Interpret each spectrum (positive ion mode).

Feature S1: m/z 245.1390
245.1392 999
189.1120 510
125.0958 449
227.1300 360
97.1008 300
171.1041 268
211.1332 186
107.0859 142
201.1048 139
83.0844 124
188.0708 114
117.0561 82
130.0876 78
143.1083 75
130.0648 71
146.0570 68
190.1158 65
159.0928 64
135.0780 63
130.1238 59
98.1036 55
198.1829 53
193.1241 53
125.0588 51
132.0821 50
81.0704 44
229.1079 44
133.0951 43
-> Ion formula C12H21O5+; adduct and structure open. A better scan would help confirm this. tR 176 s.

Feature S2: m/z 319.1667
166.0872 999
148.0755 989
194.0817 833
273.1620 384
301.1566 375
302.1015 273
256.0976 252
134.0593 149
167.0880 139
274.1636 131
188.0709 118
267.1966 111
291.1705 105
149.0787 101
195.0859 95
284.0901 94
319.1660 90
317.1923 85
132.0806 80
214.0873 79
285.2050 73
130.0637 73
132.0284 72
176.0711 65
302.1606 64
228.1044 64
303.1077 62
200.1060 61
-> Ion C17H23N2O4+, likely [M+H]+ of C17H22N2O4; structure open. A better scan would help confirm this. tR 182 s.
Annotated peaks: 132.0284: C4H6NO4+; 132.0806: C9H10N+; 134.0593: C8H8NO+; 148.0755: C9H10NO+; 166.0872: C9H12NO2+; 176.0711: C10H10NO2+; 188.0709: C11H10NO2+; 194.0817: C10H12NO3+; 214.0873: C13H12NO2+; 256.0976: C15H14NO3+; 291.1705: C16H23N2O3+; 319.1660: precursor
Ranked candidates for C17H22N2O4 [M+H]+: CCc1c(Cc2[nH]c(C(=O)O)c(C)c2CC)[nH]c(C(=O)O)c1C 20%; not listed 80%

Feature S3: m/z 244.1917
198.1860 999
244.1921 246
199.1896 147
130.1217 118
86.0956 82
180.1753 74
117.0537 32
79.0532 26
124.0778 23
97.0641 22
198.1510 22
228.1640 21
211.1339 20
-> Ion C13H26NO3+, likely [M+H]+ of C13H25NO3; structure open. A better scan would help confirm this. tR 178 s.
Annotated peaks: 86.0956: C5H12N+; 180.1753: C12H22N+; 198.1860: C12H24NO+; 244.1921: precursor

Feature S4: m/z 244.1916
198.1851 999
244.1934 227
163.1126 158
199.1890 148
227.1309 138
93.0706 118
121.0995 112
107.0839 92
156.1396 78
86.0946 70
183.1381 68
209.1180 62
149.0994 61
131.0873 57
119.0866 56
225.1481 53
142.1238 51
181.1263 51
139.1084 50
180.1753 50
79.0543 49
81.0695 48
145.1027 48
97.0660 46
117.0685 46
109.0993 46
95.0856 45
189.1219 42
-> Ion formula C13H26NO3+; adduct and structure open. A better scan would help confirm this. tR 181 s.
Annotated peaks: 79.0543: C6H7+; 81.0695: C6H9+; 93.0706: C7H9+; 95.0856: C7H11+; 119.0866: C9H11+; 163.1126: C11H15O+; 180.1753: C12H22N+; 183.1381: C11H19O2+; 198.1851: C12H24NO+; 244.1934: precursor

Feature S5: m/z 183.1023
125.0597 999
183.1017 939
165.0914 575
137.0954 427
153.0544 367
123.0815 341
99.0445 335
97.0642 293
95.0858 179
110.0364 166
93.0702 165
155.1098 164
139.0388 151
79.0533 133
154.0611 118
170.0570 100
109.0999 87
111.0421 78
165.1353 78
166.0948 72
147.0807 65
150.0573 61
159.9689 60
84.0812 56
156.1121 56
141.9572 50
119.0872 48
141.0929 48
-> Ion C10H15O3+, likely [M+H]+ of C10H14O3; structure open. tR 162 s.
Annotated peaks: 93.0702: C7H9+; 95.0858: C7H11+; 97.0642: C6H9O+; 99.0445: C5H7O2+; 110.0364: C6H6O2+•; 123.0815: C8H11O+; 125.0597: C7H9O2+; 137.0954: C9H13O+; 139.0388: C7H7O3+; 147.0807: C10H11O+; 153.0544: C8H9O3+; 165.0914: C10H13O2+; 183.1017: precursor

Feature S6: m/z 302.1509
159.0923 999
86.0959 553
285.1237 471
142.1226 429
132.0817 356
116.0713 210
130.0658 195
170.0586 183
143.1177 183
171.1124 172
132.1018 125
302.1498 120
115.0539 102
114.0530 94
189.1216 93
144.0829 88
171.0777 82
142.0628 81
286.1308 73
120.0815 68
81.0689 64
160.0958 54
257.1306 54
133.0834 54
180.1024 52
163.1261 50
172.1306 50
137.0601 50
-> Likely trp-pro, NC(Cc1c[nH]c2ccccc12)C(=O)N1CCCC1C(=O)O or a close isomer (C16H19N3O3, [M+H]+). Likely class: Carboxylic acids and derivatives. tR 167 s.
Annotated peaks: 86.0959: C5H12N+; 115.0539: C9H7+; 116.0713: C5H10NO2+; 120.0815: C8H10N+; 130.0658: C9H8N+; 132.0817: C9H10N+; 132.1018: C6H14NO2+; 137.0601: C8H9O2+; 142.1226: C8H16NO+; 143.1177: C7H15N2O+; 159.0923: C10H11N2+; 171.1124: C8H15N2O2+; 180.1024: C10H14NO2+; 285.1237: C16H17N2O3+; 302.1498: precursor
Ranked candidates for C16H19N3O3 [M+H]+: trp-pro, NC(Cc1c[nH]c2ccccc12)C(=O)N1CCCC1C(=O)O 82%; not listed 18%

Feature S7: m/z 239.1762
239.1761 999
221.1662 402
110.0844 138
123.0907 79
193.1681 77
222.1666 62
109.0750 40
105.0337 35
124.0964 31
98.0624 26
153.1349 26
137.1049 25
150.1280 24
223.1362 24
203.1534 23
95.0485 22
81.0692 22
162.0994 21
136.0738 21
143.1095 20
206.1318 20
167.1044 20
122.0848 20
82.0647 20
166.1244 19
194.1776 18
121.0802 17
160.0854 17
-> Ion formula C13H23N2O2+; adduct and structure open. A better scan would help confirm this. tR 169 s.

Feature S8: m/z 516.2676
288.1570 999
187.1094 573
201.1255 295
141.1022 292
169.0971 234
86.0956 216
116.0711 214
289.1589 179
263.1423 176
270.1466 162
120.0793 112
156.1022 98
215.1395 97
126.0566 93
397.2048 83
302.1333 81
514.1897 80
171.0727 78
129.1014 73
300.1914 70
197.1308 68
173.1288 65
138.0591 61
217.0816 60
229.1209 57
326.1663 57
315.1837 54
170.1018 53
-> Ion formula probably C22H38N5O9+. tR 160 s.
Annotated peaks: 86.0956: C5H12N+; 116.0711: C5H10NO2+; 141.1022: C7H13N2O+; 156.1022: C8H14NO2+; 169.0971: C8H13N2O2+; 173.1288: C8H17N2O2+; 201.1255: C12H15N3+•; 215.1395: C10H19N2O3+; 217.0816: C8H13N2O5+; 300.1914: C14H26N3O4+; 326.1663: C10H24N5O7+

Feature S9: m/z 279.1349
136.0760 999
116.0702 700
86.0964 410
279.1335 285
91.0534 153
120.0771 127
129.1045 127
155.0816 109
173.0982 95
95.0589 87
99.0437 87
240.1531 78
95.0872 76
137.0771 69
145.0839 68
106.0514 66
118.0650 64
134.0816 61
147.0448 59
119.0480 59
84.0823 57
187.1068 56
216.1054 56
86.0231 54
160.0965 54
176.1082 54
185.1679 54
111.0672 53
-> Tentatively tyrosyl-proline, NC(Cc1ccc(O)cc1)C(=O)N1CCCC1C(=O)O or a related isomer (C14H18N2O4, [M+H]+). Likely class: Carboxylic acids and derivatives. tR 153 s.
Annotated peaks: 86.0231: C3H4NO2+; 86.0964: C5H12N+; 91.0534: C7H7+; 99.0437: C5H7O2+; 116.0702: C5H10NO2+; 118.0650: C8H8N+; 134.0816: C5H12NO3+; 136.0760: C8H10NO+; 147.0448: C9H7O2+; 155.0816: C7H11N2O2+; 160.0965: C7H14NO3+; 279.1335: precursor
Ranked candidates for C14H18N2O4 [M+H]+: tyrosyl-proline, NC(Cc1ccc(O)cc1)C(=O)N1CCCC1C(=O)O 21%; not listed 79%

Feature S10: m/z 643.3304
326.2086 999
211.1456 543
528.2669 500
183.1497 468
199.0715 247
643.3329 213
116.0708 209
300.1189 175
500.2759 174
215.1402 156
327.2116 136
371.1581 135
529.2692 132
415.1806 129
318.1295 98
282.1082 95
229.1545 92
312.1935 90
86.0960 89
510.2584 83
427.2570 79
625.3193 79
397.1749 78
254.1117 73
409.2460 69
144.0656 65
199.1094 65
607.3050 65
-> Fragments with one fitting formula: 144.0656 C6H10NO3+, 116.0708 C5H10NO2+, 86.0960 C5H12N+. No confident formula. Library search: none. tR 165 s.

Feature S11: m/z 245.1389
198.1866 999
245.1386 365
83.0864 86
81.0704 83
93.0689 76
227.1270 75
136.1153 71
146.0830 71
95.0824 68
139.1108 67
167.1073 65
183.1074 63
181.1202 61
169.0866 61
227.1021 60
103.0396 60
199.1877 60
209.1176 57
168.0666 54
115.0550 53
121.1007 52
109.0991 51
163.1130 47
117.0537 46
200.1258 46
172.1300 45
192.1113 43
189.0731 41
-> Ion formula C12H21O5+; adduct and structure open. A better scan would help confirm this. Some main peaks are unassigned, so the spectrum may be mixed. tR 182 s.

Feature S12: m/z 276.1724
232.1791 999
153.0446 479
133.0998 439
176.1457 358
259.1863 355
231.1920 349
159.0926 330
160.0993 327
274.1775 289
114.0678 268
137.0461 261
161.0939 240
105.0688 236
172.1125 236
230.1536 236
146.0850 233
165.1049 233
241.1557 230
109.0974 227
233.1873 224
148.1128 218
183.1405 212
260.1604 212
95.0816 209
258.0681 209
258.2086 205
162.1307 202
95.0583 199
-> Ion formula probably C15H22N3O2+. A better scan would help confirm this. tR 182 s.

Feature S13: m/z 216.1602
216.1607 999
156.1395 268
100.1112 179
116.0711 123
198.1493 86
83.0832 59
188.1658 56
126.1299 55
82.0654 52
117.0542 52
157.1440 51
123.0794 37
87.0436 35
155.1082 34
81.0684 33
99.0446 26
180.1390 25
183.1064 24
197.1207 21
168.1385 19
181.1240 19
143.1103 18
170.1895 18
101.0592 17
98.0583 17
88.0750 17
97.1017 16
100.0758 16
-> Ion C11H22NO3+, likely [M+H]+ of C11H21NO3; structure open. tR 179 s.

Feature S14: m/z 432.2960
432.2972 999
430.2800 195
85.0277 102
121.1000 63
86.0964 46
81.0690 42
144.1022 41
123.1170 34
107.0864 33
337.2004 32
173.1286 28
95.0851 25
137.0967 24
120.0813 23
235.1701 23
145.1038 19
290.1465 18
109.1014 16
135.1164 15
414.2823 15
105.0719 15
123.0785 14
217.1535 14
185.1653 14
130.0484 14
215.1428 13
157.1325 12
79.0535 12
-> Fragments with one fitting formula: 173.1286 C8H17N2O2+, 144.1022 C7H14NO2+, 137.0967 C9H13O+, 135.1164 C10H15+, 123.1170 C9H15+, 120.0813 C8H10N+, 109.1014 C8H13+, 95.0851 C7H11+, 86.0964 C5H12N+. No confident formula. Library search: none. tR 169 s.

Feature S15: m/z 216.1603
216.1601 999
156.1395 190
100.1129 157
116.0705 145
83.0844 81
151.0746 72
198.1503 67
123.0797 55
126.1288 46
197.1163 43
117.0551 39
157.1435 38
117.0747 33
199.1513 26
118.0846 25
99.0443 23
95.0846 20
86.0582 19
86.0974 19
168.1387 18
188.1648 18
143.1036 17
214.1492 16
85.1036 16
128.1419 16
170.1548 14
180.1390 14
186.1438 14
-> Ion C11H22NO3+, likely [M+H]+ of C11H21NO3; structure open. tR 178 s.
Annotated peaks: 86.0974: C5H12N+; 99.0443: C5H7O2+; 100.1129: C6H14N+; 116.0705: C5H10NO2+; 117.0551: C5H9O3+; 123.0797: C8H11O+; 126.1288: C8H16N+; 156.1395: C9H18NO+; 168.1387: C10H18NO+; 170.1548: C10H20NO+; 180.1390: C11H18NO+; 188.1648: C10H22NO2+; 216.1601: precursor

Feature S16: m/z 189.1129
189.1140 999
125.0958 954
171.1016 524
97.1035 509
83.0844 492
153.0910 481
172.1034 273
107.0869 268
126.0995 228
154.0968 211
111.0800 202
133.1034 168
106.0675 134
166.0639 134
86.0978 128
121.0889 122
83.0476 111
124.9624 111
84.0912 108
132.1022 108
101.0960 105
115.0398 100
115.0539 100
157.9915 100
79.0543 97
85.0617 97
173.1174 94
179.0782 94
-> Mass differences fit H2O to 171.1016, 2 H2O to 153.0910, CH2O2 + H2O to 125.0958. Fragments with one fitting formula: 173.1174 C9H17O3+, 171.1016 C9H15O3+, 132.1022 C6H14NO2+, 115.0539 C9H7+, 101.0960 C6H13O+. No confident formula. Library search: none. tR 181 s.

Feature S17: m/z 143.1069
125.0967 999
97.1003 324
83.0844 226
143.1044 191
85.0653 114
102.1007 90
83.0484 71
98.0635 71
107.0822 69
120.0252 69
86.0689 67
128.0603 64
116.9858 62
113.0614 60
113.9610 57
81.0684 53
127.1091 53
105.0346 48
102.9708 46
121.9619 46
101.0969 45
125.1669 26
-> Ion formula C8H15O2+; adduct and structure open. A better scan would help confirm this. tR 189 s.
Annotated peaks: 83.0484: C5H7O+; 85.0653: C5H9O+; 97.1003: C7H13+; 101.0969: C6H13O+; 125.0967: C8H13O+
Ranked candidates for C8H14O2 [M+H]+: gamma-Octanolactone, CCCCC1CCC(=O)O1 30%; CCCC1CCCC(=O)O1 11%; Cyclohexylacetic acid, O=C(O)CC1CCCCC1 9%; not listed 50%

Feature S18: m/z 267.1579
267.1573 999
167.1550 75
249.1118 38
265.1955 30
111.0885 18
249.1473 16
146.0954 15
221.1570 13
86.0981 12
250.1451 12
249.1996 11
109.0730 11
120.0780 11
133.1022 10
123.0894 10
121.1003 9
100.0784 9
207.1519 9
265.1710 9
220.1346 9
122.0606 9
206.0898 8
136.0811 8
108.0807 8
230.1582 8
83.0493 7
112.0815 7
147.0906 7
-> Mass differences fit H2O to 249.1473, C6H10O4 to 121.1003. Fragments with one fitting formula: 108.0807 C7H10N+, 83.0493 C5H7O+. No confident formula. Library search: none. tR 177 s.

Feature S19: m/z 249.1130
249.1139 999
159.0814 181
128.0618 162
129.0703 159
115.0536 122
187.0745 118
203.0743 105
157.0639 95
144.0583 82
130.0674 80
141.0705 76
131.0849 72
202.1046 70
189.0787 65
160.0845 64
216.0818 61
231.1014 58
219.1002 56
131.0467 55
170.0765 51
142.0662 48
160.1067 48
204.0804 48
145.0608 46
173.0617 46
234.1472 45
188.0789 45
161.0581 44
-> Ion formula C14H17O4+; adduct and structure open. tR 175 s.

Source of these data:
Source: Homo sapiens
MS platform: maXis
Preparation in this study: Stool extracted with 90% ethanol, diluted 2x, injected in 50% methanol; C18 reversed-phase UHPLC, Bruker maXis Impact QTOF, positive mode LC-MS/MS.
This injection: treatment: antibiotic use: <6 months; clinical group: rotavirus vaccine non-responder; material: stool; extract: 90% ethanol; cesarean delivery: No
Dataset: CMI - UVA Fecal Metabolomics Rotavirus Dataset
Keywords: CMI, GNPS, Fecal, Metabolomics
